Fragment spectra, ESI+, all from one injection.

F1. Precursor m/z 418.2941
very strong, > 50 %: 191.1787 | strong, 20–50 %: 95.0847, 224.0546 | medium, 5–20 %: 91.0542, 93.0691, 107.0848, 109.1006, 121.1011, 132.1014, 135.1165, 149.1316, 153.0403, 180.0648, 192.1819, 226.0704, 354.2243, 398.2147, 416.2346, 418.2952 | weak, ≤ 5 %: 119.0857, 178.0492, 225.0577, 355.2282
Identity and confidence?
Ion formula probably C25H40NO4+. Eluted at 806 s.
Annotated peaks: 91.0542: C7H7+; 93.0691: C7H9+; 95.0847: C7H11+; 107.0848: C8H11+; 109.1006: C8H13+; 119.0857: C9H11+; 132.1014: C6H14NO2+; 149.1316: C11H17+; 178.0492: C9H8NO3+; 180.0648: C9H10NO3+; 418.2952: precursor

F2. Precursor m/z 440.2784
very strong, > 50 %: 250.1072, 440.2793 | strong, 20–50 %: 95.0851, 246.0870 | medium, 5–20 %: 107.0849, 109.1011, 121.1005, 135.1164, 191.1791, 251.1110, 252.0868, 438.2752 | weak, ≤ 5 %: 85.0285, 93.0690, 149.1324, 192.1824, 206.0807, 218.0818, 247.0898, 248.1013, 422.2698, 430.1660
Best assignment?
Ion formula probably C25H39NNaO4+. This ion alone may not settle the call. Eluted at 802 s.
Annotated peaks: 85.0285: C4H5O2+; 93.0690: C7H9+; 95.0851: C7H11+; 107.0849: C8H11+; 109.1011: C8H13+; 149.1324: C11H17+; 206.0807: C11H12NO3+; 218.0818: C12H12NO3+; 250.1072: C13H16NO4+

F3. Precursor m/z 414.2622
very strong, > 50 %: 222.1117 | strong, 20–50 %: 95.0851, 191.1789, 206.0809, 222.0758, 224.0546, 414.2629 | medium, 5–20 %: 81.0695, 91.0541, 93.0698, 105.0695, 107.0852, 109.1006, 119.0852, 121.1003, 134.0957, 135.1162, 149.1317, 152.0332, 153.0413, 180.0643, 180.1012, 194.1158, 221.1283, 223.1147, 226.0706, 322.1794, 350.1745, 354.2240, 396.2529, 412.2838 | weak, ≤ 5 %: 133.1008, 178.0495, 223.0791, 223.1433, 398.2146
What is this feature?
Ion formula probably C25H36NO4+. Eluted at 807 s.
Annotated peaks: 81.0695: C6H9+; 91.0541: C7H7+; 93.0698: C7H9+; 95.0851: C7H11+; 105.0695: C8H9+; 107.0852: C8H11+; 109.1006: C8H13+; 119.0852: C9H11+; 133.1008: C10H13+; 134.0957: C9H12N+; 149.1317: C11H17+; 152.0332: C7H6NO3+; 178.0495: C9H8NO3+; 180.0643: C9H10NO3+; 180.1012: C10H14NO2+; 194.1158: C11H16NO2+; 206.0809: C11H12NO3+; 222.0758: C11H12NO4+; 222.1117: C12H16NO3+; 396.2529: C25H34NO3+; 414.2629: precursor

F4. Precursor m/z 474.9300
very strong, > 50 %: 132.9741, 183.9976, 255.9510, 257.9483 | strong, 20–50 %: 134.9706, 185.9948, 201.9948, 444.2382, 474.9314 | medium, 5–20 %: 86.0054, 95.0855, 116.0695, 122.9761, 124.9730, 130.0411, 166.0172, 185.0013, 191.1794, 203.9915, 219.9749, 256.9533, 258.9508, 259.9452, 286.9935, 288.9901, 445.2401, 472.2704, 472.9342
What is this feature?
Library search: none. No formula scored well. Small ions: 116.0695 C5H10NO2+, 95.0855 C7H11+. Eluted at 788 s.

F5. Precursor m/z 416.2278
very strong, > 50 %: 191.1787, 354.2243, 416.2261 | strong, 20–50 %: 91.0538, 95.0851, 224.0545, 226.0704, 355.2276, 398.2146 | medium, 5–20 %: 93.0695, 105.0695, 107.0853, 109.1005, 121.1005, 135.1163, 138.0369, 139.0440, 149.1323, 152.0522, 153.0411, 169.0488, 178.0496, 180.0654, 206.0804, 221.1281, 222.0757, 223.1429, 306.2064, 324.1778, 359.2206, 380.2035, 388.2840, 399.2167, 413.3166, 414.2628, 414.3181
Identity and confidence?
C24H34NO3S+; most likely C24H33NO3S as [M+H]+. No structure assigned. A better scan would help confirm this. Eluted at 793 s.
Annotated peaks: 91.0538: C7H7+; 93.0695: C7H9+; 95.0851: C7H11+; 105.0695: C8H9+; 107.0853: C8H11+; 109.1005: C8H13+; 138.0369: C7H8NS+; 149.1323: C11H17+; 152.0522: C8H10NS+; 178.0496: C9H8NO3+; 180.0654: C9H10NO3+; 206.0804: C11H12NO3+; 306.2064: C18H28NO3+; 324.1778: C21H26NS+; 354.2243: C23H32NS+; 380.2035: C24H30NOS+; 398.2146: C24H32NO2S+; 416.2261: precursor

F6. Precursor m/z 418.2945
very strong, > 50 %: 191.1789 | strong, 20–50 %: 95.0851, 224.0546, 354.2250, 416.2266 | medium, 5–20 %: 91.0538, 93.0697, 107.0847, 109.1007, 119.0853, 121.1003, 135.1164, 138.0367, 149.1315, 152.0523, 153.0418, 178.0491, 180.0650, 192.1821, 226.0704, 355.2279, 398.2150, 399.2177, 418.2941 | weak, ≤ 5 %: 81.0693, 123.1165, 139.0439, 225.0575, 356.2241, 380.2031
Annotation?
Ion formula probably C25H40NO4+. Eluted at 803 s.
Annotated peaks: 91.0538: C7H7+; 93.0697: C7H9+; 95.0851: C7H11+; 107.0847: C8H11+; 109.1007: C8H13+; 119.0853: C9H11+; 149.1315: C11H17+; 178.0491: C9H8NO3+; 180.0650: C9H10NO3+; 418.2941: precursor

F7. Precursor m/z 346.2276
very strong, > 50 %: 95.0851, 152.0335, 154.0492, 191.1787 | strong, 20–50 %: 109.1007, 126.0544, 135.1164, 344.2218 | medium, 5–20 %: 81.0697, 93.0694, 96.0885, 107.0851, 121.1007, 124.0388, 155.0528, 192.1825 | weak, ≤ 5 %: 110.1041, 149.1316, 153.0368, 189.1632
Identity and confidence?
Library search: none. No formula scored well. Small ions: 109.1007 C8H13+, 107.0851 C8H11+, 95.0851 C7H11+, 93.0694 C7H9+, 81.0697 C6H9+. Eluted at 791 s.

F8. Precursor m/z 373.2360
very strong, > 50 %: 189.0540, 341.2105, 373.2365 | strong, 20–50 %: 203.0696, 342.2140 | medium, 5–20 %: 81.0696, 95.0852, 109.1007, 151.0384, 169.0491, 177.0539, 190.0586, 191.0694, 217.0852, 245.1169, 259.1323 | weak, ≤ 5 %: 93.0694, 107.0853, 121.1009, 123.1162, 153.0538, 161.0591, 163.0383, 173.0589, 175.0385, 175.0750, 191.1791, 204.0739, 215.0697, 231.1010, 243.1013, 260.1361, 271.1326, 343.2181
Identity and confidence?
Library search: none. Tentative formulas, best first: C23H33O4+ 0.56. Assuming C23H33O4+: fragment formulas: 341.2105 C22H29O3+, 271.1326 C17H19O3+, 259.1323 C16H19O3+, 245.1169 C15H17O3+, 217.0852 C13H13O3+, 203.0696 C12H11O3+, 191.0694 C11H11O3+, 189.0540 C11H9O3+, 177.0539 C10H9O3+, 175.0385 C10H7O3+, 169.0491 C8H9O4+, 163.0383 C9H7O3+, 161.0591 C10H9O2+, 151.0384 C8H7O3+, 109.1007 C8H13+, 107.0853 C8H11+, 95.0852 C7H11+, 81.0696 C6H9+. Precursor loses CH4O to 341.2105. Eluted at 789 s.

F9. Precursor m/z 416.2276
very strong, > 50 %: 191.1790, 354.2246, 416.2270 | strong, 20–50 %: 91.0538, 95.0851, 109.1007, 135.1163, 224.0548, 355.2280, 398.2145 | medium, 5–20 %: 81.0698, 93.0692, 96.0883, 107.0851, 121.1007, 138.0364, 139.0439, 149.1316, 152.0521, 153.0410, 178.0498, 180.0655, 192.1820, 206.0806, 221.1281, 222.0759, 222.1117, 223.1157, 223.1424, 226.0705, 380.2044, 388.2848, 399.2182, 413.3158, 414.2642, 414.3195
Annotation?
C24H34NO3S+; most likely C24H33NO3S as [M+H]+. No structure assigned. A better scan would help confirm this. Eluted at 796 s.
Annotated peaks: 81.0698: C6H9+; 91.0538: C7H7+; 93.0692: C7H9+; 95.0851: C7H11+; 107.0851: C8H11+; 109.1007: C8H13+; 138.0364: C7H8NS+; 149.1316: C11H17+; 152.0521: C8H10NS+; 178.0498: C9H8NO3+; 180.0655: C9H10NO3+; 206.0806: C11H12NO3+; 222.1117: C12H16NO3+; 223.1157: C13H19OS+; 354.2246: C23H32NS+; 380.2044: C24H30NOS+; 398.2145: C24H32NO2S+; 416.2270: precursor

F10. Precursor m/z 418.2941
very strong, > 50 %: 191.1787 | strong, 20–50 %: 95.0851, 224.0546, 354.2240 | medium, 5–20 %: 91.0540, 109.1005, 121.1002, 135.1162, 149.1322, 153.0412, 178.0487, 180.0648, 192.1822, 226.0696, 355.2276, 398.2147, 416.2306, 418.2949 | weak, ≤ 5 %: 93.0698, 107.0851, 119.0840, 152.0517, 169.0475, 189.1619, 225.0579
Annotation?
Ion formula probably C25H40NO4+. Eluted at 805 s.
Annotated peaks: 91.0540: C7H7+; 93.0698: C7H9+; 95.0851: C7H11+; 107.0851: C8H11+; 109.1005: C8H13+; 149.1322: C11H17+; 178.0487: C9H8NO3+; 180.0648: C9H10NO3+; 418.2949: precursor

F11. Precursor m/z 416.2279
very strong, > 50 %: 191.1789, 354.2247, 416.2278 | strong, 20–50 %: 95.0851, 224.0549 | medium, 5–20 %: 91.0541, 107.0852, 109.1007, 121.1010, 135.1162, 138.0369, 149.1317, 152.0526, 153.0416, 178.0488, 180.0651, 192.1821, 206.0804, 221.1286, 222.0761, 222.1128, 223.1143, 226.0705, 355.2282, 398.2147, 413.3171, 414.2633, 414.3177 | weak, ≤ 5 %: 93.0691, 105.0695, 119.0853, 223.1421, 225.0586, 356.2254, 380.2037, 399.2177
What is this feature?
Ion formula probably C24H34NO3S+. A better scan would help confirm this. Eluted at 798 s.
Annotated peaks: 91.0541: C7H7+; 95.0851: C7H11+; 105.0695: C8H9+; 107.0852: C8H11+; 109.1007: C8H13+; 138.0369: C7H8NS+; 149.1317: C11H17+; 152.0526: C8H10NS+; 178.0488: C9H8NO3+; 180.0651: C9H10NO3+; 206.0804: C11H12NO3+; 222.1128: C12H16NO3+; 223.1143: C13H19OS+; 354.2247: C23H32NS+; 398.2147: C24H32NO2S+; 416.2278: precursor

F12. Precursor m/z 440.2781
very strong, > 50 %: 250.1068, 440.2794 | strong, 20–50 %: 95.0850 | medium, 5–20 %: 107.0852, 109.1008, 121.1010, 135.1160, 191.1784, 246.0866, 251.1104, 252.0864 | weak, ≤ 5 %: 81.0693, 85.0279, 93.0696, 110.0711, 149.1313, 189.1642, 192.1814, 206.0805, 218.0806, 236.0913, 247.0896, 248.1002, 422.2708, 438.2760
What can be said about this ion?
Ion formula probably C25H39NNaO4+. This ion alone may not settle the call. Eluted at 803 s.
Annotated peaks: 81.0693: C6H9+; 93.0696: C7H9+; 95.0850: C7H11+; 107.0852: C8H11+; 109.1008: C8H13+; 206.0805: C11H12NO3+; 218.0806: C12H12NO3+; 236.0913: C12H14NO4+; 250.1068: C13H16NO4+

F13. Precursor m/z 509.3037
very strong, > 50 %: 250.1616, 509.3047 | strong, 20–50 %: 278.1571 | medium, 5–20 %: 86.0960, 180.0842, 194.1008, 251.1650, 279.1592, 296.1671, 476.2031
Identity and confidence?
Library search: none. Tentative formulas, best first: C27H45N2O5S+ 0.21. Small ions: 86.0960 C5H12N+. Eluted at 797 s.

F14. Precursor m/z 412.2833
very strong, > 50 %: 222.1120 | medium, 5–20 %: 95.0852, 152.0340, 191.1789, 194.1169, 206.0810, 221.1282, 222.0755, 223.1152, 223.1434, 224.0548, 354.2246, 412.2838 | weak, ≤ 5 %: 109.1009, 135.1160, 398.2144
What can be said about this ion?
C26H38NO3+; most likely C26H37NO3 as [M+H]+. No structure assigned. Eluted at 800 s.
Annotated peaks: 95.0852: C7H11+; 152.0340: C7H6NO3+; 194.1169: C11H16NO2+; 206.0810: C11H12NO3+; 222.1120: C12H16NO3+; 412.2838: precursor

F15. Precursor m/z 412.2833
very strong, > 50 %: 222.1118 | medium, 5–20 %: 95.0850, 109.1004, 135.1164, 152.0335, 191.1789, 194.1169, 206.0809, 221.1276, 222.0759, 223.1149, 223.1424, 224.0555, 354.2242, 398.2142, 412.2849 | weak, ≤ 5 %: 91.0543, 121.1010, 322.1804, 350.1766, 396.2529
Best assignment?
C26H38NO3+; most likely C26H37NO3 as [M+H]+. No structure assigned. Eluted at 802 s.
Annotated peaks: 95.0850: C7H11+; 109.1004: C8H13+; 152.0335: C7H6NO3+; 194.1169: C11H16NO2+; 206.0809: C11H12NO3+; 222.1118: C12H16NO3+; 412.2849: precursor

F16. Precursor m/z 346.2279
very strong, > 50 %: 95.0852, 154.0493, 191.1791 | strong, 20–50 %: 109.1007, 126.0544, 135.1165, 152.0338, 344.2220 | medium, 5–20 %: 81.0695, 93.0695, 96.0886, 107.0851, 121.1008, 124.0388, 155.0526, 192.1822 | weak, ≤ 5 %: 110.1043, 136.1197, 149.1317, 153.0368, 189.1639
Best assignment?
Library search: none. No formula scored well. Small ions: 109.1007 C8H13+, 107.0851 C8H11+, 95.0852 C7H11+, 93.0695 C7H9+, 81.0695 C6H9+. Eluted at 790 s.

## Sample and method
Sample origin: Dactylospongia (sponge)
Preparation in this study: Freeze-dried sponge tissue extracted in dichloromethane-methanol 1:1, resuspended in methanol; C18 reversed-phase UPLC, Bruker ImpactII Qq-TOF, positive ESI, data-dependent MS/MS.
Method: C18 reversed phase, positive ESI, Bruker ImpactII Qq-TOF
Setting: Solomon Islands
Extract: dichloromethane-methanol (1:1)
Material: frozen sponge tissue
Study: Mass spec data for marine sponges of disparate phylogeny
